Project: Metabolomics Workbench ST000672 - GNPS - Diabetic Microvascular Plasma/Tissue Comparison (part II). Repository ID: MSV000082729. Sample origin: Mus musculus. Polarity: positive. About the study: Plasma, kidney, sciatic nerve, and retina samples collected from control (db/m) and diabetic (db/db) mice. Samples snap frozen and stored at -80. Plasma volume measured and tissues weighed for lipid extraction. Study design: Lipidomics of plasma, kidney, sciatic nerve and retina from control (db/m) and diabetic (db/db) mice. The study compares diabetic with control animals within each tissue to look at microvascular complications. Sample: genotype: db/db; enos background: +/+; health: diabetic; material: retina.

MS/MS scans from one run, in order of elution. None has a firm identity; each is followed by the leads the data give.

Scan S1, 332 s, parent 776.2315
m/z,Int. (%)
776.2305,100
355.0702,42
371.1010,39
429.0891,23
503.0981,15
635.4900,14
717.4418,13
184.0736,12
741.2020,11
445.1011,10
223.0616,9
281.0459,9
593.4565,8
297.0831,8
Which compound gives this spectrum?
Reads as siloxane background ion. This scan alone may not settle the call. Confidence 0.93.

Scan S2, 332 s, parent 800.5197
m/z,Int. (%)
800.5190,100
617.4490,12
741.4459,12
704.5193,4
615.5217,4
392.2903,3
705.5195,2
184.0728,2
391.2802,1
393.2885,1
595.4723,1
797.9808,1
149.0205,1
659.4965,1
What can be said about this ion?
A weak lead: PC 36:6, C44H76NO8P, [M+Na]+. Confidence 0.57.
Peak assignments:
800.5190 = precursor
741.4459 = C41H67NaO8P+ (loss of C3H9N)
391.2802 = C22H40NaO4+
149.0205 = C6H6NaO3+

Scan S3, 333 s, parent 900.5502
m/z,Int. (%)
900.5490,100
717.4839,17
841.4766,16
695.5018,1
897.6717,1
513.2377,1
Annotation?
Likely the lipid PC 44:12 (C52H80NO8P, [M+Na]+). Another ion of the same compound would help confirm this. Confidence 0.85.
Peak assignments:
900.5490 = precursor
841.4766 = C49H71NaO8P+ (loss of C3H9N)

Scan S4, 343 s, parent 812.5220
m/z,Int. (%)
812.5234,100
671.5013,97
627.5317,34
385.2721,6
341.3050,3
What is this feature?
Tentative composition C47H75NO8P+.

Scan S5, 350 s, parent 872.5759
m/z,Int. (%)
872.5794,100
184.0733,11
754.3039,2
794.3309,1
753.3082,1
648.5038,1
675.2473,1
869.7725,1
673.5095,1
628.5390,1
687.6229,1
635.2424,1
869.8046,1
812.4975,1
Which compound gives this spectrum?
Likely the lipid PC 42:9;O (C50H82NO9P, [M+H]+). Confidence 0.84.
Peak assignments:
872.5794 = precursor
184.0733 = C5H15NO4P+

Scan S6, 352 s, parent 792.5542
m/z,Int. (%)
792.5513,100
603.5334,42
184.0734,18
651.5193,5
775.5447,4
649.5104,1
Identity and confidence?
Tentative composition C45H79NO8P+.
Peak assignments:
792.5513 = precursor
603.5334 = C39H71O4+ (loss of C6H8NO4P)
184.0734 = C5H15NO4P+

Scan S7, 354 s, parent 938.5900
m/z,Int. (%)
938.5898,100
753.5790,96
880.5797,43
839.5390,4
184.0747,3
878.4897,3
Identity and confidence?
Composition C54H85NO10P+; not identified further.

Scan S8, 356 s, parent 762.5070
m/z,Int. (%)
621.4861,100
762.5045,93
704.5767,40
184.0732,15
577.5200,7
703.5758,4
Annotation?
Composition C43H73NO8P+; not identified further.

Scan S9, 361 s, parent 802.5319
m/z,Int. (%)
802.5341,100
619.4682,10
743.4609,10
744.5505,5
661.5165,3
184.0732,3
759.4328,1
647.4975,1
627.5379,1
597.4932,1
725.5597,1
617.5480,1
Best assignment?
Tentative composition C44H78NNaO8P+. Class: Glycerophospholipids. Confidence 0.87.
Peak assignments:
802.5341 = precursor
743.4609 = C41H69NaO8P+ (loss of C3H9N)
661.5165 = C42H70NaO4+ (loss of C2H8NO4P)
627.5379 = C41H71O4+ (loss of C3H7NNaO4P)

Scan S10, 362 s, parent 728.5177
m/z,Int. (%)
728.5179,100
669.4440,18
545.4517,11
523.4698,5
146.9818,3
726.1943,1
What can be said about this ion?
Likely formula C38H76NO8P ([M+Na]+, ion C38H76NNaO8P+). Class: Glycerophospholipids. Confidence 0.75.
Peak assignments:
728.5179 = precursor
669.4440 = C35H67NaO8P+ (loss of C3H9N)
146.9818 = C2H5NaO4P+

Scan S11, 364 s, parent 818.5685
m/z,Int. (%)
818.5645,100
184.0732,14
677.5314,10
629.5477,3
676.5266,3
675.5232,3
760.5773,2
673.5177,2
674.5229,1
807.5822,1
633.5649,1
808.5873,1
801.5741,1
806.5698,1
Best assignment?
Tentative composition C47H81NO8P+. Confidence 0.73.
Peak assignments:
818.5645 = precursor
629.5477 = C41H73O4+ (loss of C6H8NO4P)
184.0732 = C5H15NO4P+

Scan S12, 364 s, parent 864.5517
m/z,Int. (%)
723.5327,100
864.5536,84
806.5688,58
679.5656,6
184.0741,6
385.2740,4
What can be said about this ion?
Tentative composition C51H79NO8P+.

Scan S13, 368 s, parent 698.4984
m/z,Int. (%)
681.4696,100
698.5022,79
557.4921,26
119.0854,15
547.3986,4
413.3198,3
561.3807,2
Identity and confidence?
Tentative composition C42H68NO7+. Confidence 0.58.
Peak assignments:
698.5022 = precursor
681.4696 = C42H65O7+ (loss of NH3)
557.4921 = C37H65O3+ (loss of C5H3NO4)
547.3986 = C33H55O6+ (loss of C9H13NO)
119.0854 = C9H11+
Chance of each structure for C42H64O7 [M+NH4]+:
CCCCCCCCCCCCCCCCCC(=O)OCC(O)C1OC(c2ccc(C)c(C)c2)OC2COC(c3ccc(C)c(C)c3)OC21: 0.14
not listed: 0.86

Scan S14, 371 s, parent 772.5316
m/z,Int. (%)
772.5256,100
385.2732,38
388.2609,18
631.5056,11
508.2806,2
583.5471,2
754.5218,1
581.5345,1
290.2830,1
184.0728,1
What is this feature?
Likely the lipid PE O-40:9 (C45H74NO7P, [M+H]+). Confidence 0.72.
Peak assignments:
772.5256 = precursor
583.5471 = C40H71O2+ (loss of C5H4NO5P)
508.2806 = C27H43NO6P+
388.2609 = C20H39NO4P+

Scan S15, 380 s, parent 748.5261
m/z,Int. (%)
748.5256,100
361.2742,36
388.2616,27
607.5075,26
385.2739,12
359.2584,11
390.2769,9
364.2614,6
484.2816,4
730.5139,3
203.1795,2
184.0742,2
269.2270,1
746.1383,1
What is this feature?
A weak lead: PE O-38:7, C43H74NO7P, [M+H]+. Confidence 0.56.
Peak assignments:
748.5256 = precursor
730.5139 = C43H73NO6P+ (loss of H2O)
484.2816 = C25H43NO6P+
390.2769 = C20H41NO4P+
364.2614 = C18H39NO4P+
361.2742 = C23H37O3+
359.2584 = C23H35O3+
203.1795 = C15H23+
184.0742 = C5H15NO4P+

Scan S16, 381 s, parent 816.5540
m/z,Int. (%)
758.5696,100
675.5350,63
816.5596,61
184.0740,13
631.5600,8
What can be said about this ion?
Tentative composition C47H79NO8P+.

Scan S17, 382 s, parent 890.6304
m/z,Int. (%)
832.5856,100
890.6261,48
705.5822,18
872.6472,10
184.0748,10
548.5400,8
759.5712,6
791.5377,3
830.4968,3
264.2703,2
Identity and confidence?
Tentative composition C48H90NO11S+. What was isolated is the M+2 isotope of that ion.

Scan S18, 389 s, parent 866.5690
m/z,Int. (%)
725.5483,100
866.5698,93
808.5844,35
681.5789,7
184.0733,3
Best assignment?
Composition C51H81NO8P+; not identified further.

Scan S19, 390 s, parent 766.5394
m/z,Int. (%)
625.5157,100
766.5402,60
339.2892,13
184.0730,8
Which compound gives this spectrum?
Composition C43H77NO8P+; not identified further.

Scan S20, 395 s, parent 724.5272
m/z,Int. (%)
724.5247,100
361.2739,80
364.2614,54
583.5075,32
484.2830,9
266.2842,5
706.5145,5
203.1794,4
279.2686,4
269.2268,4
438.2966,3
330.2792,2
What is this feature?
A weak lead: PE O-36:5, C41H74NO7P, [M+H]+. Confidence 0.59.
Peak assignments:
724.5247 = precursor
706.5145 = C41H73NO6P+ (loss of H2O)
583.5075 = C39H67O3+ (loss of C2H8NO4P)
484.2830 = C25H43NO6P+
364.2614 = C18H39NO4P+
361.2739 = C23H37O3+
279.2686 = C19H35O+
269.2268 = C20H29+
266.2842 = C18H36N+
203.1794 = C15H23+

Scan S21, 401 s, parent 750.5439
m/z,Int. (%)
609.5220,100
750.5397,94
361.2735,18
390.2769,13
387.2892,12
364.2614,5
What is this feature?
Composition C43H77NO7P+; not identified further.

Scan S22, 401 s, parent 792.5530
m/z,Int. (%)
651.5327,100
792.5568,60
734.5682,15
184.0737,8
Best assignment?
Composition C45H79NO8P+; not identified further.

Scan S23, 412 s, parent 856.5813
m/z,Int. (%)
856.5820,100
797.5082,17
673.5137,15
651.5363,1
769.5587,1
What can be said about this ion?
Likely formula C48H84NO8P ([M+Na]+, ion C48H84NNaO8P+). Class: Glycerophospholipids. Confidence 0.88.
Peak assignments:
856.5820 = precursor
797.5082 = C45H75NaO8P+ (loss of C3H9N)

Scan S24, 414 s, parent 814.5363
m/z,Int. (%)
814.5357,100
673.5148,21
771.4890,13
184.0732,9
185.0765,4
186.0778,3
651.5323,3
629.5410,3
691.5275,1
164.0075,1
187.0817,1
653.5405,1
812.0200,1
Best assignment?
Tentative composition C45H78NNaO8P+.

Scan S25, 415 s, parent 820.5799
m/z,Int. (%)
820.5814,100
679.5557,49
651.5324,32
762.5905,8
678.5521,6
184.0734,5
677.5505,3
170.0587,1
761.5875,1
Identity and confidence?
Tentative composition C47H83NO8P+. Class: Glycerophospholipids. Confidence 0.88.
Peak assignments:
820.5814 = precursor
184.0734 = C5H15NO4P+

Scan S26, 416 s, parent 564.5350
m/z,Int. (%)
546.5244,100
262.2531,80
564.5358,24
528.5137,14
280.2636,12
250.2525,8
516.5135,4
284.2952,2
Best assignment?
A weak lead: Cer 36:2;O2, C36H69NO3, [M+H]+. Confidence 0.58.
Peak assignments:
564.5358 = precursor
546.5244 = C36H68NO2+ (loss of H2O)
528.5137 = C36H66NO+ (loss of 2 H2O)
280.2636 = C18H34NO+
262.2531 = C18H32N+
250.2525 = C17H32N+

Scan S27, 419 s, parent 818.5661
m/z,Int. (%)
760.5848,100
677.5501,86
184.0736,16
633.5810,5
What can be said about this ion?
Tentative composition C47H81NO8P+. Class: Glycerophospholipids. Confidence 0.82.
Peak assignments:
677.5501 = C45H73O4+ (loss of C2H8NO4P)
633.5810 = C41H77O4+ (loss of C6H4NO4P)
184.0736 = C5H15NO4P+

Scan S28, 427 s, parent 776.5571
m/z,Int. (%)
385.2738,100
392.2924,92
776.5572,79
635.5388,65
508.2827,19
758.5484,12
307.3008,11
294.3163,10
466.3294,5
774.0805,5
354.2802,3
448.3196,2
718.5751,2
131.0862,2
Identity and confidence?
A weak lead: PE O-40:7, C45H78NO7P, [M+H]+. Confidence 0.51.
Peak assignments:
776.5572 = precursor
758.5484 = C45H77NO6P+ (loss of H2O)
508.2827 = C27H43NO6P+
392.2924 = C20H43NO4P+
307.3008 = C21H39O+
294.3163 = C20H40N+

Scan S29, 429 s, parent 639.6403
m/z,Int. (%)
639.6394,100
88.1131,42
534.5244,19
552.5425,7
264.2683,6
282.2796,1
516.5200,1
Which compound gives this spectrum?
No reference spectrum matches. Tentative formulas, best first: C40H83N2O3+ (55% of fragment height). Low-mass fragments fit 88.1131 C5H14N+.
